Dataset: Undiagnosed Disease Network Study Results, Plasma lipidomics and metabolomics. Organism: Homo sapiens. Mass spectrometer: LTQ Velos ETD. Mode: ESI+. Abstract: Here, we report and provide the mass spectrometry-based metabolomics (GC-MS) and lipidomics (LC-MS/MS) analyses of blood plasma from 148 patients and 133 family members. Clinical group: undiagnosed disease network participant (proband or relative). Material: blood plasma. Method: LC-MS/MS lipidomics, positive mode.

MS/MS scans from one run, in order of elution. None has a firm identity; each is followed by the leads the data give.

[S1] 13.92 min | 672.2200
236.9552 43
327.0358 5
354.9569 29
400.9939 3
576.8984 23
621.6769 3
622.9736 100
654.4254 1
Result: Reads as siloxane background ion. This scan alone may not settle the call.

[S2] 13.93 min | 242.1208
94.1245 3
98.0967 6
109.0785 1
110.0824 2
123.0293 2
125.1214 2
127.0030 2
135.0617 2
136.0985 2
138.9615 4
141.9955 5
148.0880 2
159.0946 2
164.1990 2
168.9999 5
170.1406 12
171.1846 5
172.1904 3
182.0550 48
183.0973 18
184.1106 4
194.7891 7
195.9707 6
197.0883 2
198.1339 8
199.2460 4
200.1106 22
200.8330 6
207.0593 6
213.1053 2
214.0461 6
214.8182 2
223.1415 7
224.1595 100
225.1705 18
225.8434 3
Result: Ion formula probably C12H20NO2S+. This scan alone may not settle the call. Much of the strong signal is not assigned to this ion.

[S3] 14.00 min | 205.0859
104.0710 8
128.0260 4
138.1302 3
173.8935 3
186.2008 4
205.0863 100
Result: Ion formula probably C12H13O3+.

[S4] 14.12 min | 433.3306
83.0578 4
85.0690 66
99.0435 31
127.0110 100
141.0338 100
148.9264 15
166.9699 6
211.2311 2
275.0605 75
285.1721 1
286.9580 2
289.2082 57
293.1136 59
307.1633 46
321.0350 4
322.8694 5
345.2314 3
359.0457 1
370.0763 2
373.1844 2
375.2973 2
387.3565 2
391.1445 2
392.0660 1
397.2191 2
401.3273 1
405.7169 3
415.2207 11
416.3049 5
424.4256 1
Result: Ion formula probably C27H45O4+. Much of the strong signal is not assigned to this ion.

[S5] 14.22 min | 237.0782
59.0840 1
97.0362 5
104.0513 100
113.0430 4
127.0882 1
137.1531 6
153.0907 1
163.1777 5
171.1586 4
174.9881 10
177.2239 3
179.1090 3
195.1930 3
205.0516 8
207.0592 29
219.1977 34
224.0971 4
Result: Ion formula probably C12H14ClN2O+. This scan alone may not settle the call. Much of the strong signal is not assigned to this ion.

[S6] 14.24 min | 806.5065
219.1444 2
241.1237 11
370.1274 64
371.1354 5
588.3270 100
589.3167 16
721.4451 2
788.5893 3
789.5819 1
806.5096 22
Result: Ion formula probably C48H69N3NaO6+. This scan alone may not settle the call.

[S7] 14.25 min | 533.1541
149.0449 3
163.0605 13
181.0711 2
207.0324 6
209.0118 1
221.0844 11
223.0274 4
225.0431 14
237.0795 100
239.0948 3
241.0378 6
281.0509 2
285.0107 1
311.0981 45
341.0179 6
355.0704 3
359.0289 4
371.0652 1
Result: Fragments with one fitting formula: 163.0605 C6H11O5+. Candidate ion formulas, none certain: C20H29N4O11S+ (score 0.49, explains 100%).

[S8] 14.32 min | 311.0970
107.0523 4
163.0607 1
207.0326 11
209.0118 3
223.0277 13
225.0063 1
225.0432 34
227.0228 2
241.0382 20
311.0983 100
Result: Reads as siloxane background ion.
